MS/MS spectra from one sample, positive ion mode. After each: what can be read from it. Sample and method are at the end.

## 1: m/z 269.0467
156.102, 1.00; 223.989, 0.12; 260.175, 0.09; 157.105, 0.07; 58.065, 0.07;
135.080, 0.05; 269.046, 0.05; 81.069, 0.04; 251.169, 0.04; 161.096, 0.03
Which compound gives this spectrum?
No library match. No formula scored well. Losses from the precursor: C2H7N to 223.989. Small ions: 58.065 C3H8N+. RT 4.4 min.

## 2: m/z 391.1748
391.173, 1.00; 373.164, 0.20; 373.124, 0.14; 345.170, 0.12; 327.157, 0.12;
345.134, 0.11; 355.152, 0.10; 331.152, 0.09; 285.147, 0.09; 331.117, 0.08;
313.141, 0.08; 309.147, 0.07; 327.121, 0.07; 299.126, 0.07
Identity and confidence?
Likely formula C21H26O7 ([M+H]+, ion C21H27O7+). RT 4.7 min.

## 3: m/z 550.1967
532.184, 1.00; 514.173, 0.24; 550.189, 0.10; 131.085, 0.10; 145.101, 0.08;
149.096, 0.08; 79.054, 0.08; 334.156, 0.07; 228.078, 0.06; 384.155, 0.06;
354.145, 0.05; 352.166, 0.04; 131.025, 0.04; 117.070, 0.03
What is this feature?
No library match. Tentative formulas, best first: C32H28N3O6+, score 0.78; C25H38Cl2NO8+, score 0.15. Assuming C32H28N3O6+: fragment formulas: 532.184 C32H26N3O5+, 514.173 C32H24N3O4+, 149.096 C10H13O+, 145.101 C11H13+, 131.085 C10H11+, 79.054 C6H7+. Losses from the precursor: H2O to 532.184, 2 H2O to 514.173. RT 4.9 min.

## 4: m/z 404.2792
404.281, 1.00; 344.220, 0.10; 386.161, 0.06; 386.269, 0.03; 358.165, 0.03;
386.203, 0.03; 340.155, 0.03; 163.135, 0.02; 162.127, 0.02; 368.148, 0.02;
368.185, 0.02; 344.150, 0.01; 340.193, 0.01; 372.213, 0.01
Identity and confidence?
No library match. No formula scored well. Small ions: 162.127 C11H16N+. RT 5.0 min.

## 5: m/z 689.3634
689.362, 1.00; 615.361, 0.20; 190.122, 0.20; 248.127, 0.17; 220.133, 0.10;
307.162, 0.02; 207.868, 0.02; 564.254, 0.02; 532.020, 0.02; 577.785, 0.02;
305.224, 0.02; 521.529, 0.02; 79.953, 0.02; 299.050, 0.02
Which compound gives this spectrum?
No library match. Tentative formulas, best first: C36H53N2O11+, score 0.23. Losses from the precursor: C2H2O3 to 615.361. RT 5.1 min.

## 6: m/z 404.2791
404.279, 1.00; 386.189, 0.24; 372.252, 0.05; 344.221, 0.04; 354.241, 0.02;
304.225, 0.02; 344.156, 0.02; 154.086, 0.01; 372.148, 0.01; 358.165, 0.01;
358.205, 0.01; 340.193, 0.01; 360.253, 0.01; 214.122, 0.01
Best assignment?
Best ion formula, uncertain: C24H38NO4+. RT 5.5 min.

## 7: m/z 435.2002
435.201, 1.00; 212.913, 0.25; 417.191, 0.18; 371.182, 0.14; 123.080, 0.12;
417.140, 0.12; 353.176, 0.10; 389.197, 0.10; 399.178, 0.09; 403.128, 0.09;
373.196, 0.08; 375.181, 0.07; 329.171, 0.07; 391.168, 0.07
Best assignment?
Best ion formula, uncertain: C23H31O8+. RT 5.8 min.

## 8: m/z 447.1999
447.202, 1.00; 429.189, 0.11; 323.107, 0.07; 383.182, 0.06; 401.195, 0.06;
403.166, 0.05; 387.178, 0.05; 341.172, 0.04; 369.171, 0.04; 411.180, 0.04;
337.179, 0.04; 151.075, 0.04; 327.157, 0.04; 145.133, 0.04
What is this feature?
Best ion formula, uncertain: C24H31O8+. (p = 0.58). RT 5.8 min.
Peak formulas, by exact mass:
  447.202 = C24H31O8+ (precursor)
  429.189 = C24H29O7+ (H2O lost)
  411.180 = C24H27O6+ (2 H2O lost)
  401.195 = C23H29O6+ (CH2O2 lost)
  387.178 = C22H27O6+ (C2H4O2 lost)
  337.179 = C22H25O3+ (C2H6O5 lost)
  327.157 = C20H23O4+ (C4H8O4 lost)
  151.075 = C9H11O2+

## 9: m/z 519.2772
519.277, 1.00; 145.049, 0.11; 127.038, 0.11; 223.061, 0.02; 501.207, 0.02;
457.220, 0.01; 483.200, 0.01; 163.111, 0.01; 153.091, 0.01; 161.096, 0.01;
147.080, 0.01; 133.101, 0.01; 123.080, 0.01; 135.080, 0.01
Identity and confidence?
Best ion formula, uncertain: C23H44NaO11+. Another ion of the same compound would help confirm this. (p = 0.74). RT 5.8 min.
Peak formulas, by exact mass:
  519.277 = C23H44NaO11+ (precursor)
  163.111 = C11H15O+
  161.096 = C11H13O+
  153.091 = C9H13O2+
  147.080 = C10H11O+
  145.049 = C6H9O4+
  135.080 = C9H11O+
  133.101 = C10H13+
  127.038 = C6H7O3+
  123.080 = C8H11O+

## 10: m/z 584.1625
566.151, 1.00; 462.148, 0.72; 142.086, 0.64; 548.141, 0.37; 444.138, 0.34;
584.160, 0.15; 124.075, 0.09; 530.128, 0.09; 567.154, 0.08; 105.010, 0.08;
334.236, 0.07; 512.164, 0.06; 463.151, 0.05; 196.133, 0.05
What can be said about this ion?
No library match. No formula scored well. Losses from the precursor: H2O to 566.151, 2 H2O to 548.141. Small ions: 142.086 C7H12NO2+, 124.075 C7H10NO+. RT 5.9 min.

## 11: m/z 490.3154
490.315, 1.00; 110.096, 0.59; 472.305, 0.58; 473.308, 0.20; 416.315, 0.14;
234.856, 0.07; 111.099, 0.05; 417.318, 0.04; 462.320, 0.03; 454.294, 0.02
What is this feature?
Best ion formula, uncertain: C28H44NO6+. (p = 0.62). RT 6.1 min.
Peak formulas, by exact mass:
  490.315 = C28H44NO6+ (precursor)
  472.305 = C28H42NO5+ (H2O lost)
  462.320 = C27H44NO5+ (CO lost)
  416.315 = C26H42NO3+ (C2H2O3 lost)
  110.096 = C7H12N+
Ranked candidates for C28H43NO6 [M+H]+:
  Borrelidin, CC1CC(C)CC(C)C(O)C(C#N)=CC=CCC(C2CCCC2C(=O)O)OC(=O)CC(O)C(C)C1: 0.18
  something else: 0.82

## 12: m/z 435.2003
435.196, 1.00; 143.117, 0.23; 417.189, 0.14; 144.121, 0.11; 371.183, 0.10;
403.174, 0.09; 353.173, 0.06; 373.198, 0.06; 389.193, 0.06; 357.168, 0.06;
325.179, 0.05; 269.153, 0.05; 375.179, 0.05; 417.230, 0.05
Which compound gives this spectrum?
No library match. No formula scored well. Losses from the precursor: H2O to 417.189, CH4O to 403.174, CH2O2 to 389.193, CH2O2 + H2O to 371.183. Small ions: 143.117 C7H15N2O+. RT 6.3 min.

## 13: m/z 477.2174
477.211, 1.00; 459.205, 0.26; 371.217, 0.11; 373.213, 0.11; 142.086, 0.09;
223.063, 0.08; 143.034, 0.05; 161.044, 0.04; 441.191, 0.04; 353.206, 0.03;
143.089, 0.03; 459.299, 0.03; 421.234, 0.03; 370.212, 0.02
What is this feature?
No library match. No formula scored well. Losses from the precursor: H2O to 459.205. Small ions: 161.044 C6H9O5+, 143.034 C6H7O4+, 142.086 C7H12NO2+. RT 6.3 min.

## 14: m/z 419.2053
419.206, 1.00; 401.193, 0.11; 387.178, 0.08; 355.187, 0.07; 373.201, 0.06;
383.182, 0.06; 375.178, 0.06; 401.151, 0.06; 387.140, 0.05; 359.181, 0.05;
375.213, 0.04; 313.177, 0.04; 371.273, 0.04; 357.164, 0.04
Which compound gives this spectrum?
Composition C23H31O7+; not identified further. A better scan would help confirm this. RT 6.6 min.

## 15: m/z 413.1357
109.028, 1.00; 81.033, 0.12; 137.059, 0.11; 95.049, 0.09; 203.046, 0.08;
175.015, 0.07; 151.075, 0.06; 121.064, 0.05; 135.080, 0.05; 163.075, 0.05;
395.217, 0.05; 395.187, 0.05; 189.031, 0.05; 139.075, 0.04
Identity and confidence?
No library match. Tentative formulas, best first: C19H26O8P+, score 0.66; C24H22NaO5+, score 0.11; C20H26ClO7+, score 0.09. The first would be C19H25O8P as [M+H]+. Assuming C19H26O8P+: fragment formulas: 203.046 C8H12O4P+, 189.031 C7H10O4P+, 175.015 C6H8O4P+, 163.075 C10H11O2+, 151.075 C9H11O2+, 139.075 C8H11O2+, 137.059 C8H9O2+, 135.080 C9H11O+, 121.064 C8H9O+, 109.028 C6H5O2+, 95.049 C6H7O+, 81.033 C5H5O+. RT 6.8 min.

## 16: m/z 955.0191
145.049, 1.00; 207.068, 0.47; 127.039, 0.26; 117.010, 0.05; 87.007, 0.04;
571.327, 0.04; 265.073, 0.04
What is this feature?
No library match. No formula scored well. Small ions: 145.049 C6H9O4+, 127.039 C6H7O3+. RT 6.8 min.

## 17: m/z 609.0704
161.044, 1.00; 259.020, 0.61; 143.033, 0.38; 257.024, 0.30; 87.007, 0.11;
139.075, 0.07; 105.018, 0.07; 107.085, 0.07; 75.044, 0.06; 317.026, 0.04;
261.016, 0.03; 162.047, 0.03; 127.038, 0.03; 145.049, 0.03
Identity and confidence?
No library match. Tentative formulas, best first: C30H17N4O9S+, score 0.08. Small ions: 161.044 C6H9O5+, 143.033 C6H7O4+, 107.085 C8H11+, 105.018 C3H5O4+, 87.007 C3H3O3+, 75.044 C3H7O2+. RT 7.0 min.

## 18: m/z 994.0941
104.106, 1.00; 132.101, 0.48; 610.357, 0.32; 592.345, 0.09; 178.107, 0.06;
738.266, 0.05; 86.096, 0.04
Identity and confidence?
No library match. No formula scored well. Small ions: 132.101 C6H14NO2+, 104.106 C5H14NO+. Often a marker: 104.106 (choline); isomers are possible. RT 7.4 min.

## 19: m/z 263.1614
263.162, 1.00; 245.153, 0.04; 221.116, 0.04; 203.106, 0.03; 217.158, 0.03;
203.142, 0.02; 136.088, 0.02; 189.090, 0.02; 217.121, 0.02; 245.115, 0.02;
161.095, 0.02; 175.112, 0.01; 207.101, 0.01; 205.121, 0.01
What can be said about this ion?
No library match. No formula scored well. RT 7.5 min.

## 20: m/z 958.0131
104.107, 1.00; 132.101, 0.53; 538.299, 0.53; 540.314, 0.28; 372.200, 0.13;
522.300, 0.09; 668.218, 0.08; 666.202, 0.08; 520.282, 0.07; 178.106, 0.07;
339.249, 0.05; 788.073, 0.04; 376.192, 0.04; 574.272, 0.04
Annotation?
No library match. No formula scored well. Small ions: 132.101 C6H14NO2+, 104.107 C5H14NO+. Often a marker: 104.107 (choline); isomers are possible. RT 7.6 min.

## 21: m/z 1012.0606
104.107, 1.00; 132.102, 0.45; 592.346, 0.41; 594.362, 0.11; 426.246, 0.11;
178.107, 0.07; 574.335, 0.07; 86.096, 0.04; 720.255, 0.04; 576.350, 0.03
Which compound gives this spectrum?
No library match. No formula scored well. Small ions: 132.102 C6H14NO2+, 104.107 C5H14NO+. Often a marker: 104.107 (choline); isomers are possible. RT 8.2 min.

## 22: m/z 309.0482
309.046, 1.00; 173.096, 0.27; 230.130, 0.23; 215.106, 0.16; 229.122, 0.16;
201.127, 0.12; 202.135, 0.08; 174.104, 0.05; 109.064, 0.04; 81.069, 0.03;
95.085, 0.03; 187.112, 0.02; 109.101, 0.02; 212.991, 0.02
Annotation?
Likely formula C15H17BrO2 ([M+H]+, ion C15H18BrO2+). (p = 0.71). RT 8.4 min.
Peak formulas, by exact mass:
  309.046 = C15H18BrO2+ (precursor)
  230.130 = C15H18O2+•
  229.122 = C15H17O2+ (HBr lost)
  215.106 = C14H15O2+ (CH3Br lost)
  212.991 = C9H10BrO+ (C6H8O lost)
  202.135 = C14H18O+•
  201.127 = C14H17O+ (CHBrO lost)
  187.112 = C13H15O+ (C2H3BrO lost)
  174.104 = C12H14O+•
  173.096 = C12H13O+ (C3H5BrO lost)
  109.101 = C8H13+ (C7H5BrO2 lost)
  109.064 = C7H9O+ (C8H9BrO lost)
  95.085 = C7H11+
  81.069 = C6H9+

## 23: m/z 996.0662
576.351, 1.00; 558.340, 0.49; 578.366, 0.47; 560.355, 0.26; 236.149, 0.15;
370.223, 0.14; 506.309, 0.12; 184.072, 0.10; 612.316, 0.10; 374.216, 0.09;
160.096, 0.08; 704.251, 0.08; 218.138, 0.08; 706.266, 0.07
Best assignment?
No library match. No formula scored well. Small ions: 160.096 C7H14NO3+. RT 8.4 min.

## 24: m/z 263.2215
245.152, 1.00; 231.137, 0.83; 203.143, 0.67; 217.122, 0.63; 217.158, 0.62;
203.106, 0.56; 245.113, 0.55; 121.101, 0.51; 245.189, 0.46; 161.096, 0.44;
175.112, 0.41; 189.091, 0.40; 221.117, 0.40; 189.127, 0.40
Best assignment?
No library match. No formula scored well. RT 8.5 min.

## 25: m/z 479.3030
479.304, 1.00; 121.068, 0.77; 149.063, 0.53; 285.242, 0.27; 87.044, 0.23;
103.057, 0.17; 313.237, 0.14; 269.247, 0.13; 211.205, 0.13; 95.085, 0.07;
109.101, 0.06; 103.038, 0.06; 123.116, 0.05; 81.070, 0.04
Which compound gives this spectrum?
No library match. Tentative formulas, best first: C24H47O7S+, score 0.83. The first would be C24H46O7S as [M+H]+. Assuming C24H47O7S+: fragment formulas: 313.237 C18H33O4+, 285.242 C17H33O3+, 269.247 C17H33O2+, 211.205 C14H27O+, 149.063 C6H13O2S+, 123.116 C9H15+, 121.068 C5H13OS+, 109.101 C8H13+, 103.057 C5H11S+, 103.038 C4H7O3+, 95.085 C7H11+, 87.044 C4H7O2+, 81.070 C6H9+. RT 8.7 min.

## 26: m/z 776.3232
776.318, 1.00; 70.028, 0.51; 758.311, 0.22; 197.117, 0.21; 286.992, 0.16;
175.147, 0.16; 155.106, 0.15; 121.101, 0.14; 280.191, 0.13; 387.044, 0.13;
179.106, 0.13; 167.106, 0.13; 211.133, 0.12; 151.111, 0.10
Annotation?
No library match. No formula scored well. Losses from the precursor: H2O to 758.311. Small ions: 167.106 C10H15O2+, 155.106 C9H15O2+, 151.111 C10H15O+, 121.101 C9H13+, 70.028 C3H4NO+. RT 8.8 min.

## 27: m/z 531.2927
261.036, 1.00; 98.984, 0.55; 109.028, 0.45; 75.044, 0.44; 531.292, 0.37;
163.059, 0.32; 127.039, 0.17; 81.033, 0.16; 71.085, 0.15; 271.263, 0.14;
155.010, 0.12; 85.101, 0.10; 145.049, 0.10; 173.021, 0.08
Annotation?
Probably LPI O-14:0, C23H47O11P, as [M+H]+. (p = 0.75). RT 8.8 min.
Peak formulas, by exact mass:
  531.292 = C23H48O11P+ (precursor)
  271.263 = C17H35O2+
  261.036 = C6H14O9P+
  173.021 = C3H10O6P+
  163.059 = C6H11O5+
  155.010 = C3H8O5P+
  145.049 = C6H9O4+
  127.039 = C6H7O3+
  109.028 = C6H5O2+
  98.984 = H4O4P+
  85.101 = C6H13+
  81.033 = C5H5O+
  75.044 = C3H7O2+
  71.085 = C5H11+

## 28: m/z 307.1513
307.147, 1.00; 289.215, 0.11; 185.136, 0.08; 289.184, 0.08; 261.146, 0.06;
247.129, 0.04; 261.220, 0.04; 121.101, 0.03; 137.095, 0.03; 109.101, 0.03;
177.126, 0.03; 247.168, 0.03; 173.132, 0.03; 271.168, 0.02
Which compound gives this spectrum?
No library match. No formula scored well. Losses from the precursor: CH2O2 to 261.146, C2H4O2 to 247.129. Small ions: 173.132 C13H17+, 137.095 C9H13O+, 121.101 C9H13+, 109.101 C8H13+. RT 8.9 min.

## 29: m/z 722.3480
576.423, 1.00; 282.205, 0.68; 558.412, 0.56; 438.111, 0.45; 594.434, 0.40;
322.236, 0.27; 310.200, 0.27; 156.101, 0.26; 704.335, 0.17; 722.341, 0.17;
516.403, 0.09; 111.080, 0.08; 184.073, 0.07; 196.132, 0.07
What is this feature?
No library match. No formula scored well. Losses from the precursor: H2O to 704.335. Small ions: 156.101 C8H14NO2+, 111.080 C7H11O+. RT 9.0 min.

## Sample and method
Source given for the study: environmental samples
Mass spectrometer: LTQ Orbitrap Elite
Sample metadata: material: seawater or river water; method: LC-MS/MS positive mode, LTQ Orbitrap Elite; setting: pier ocean water; extract: PPL solid-phase extraction; latitude and longitude as deposited: 32.87 N, 117.26 W
Data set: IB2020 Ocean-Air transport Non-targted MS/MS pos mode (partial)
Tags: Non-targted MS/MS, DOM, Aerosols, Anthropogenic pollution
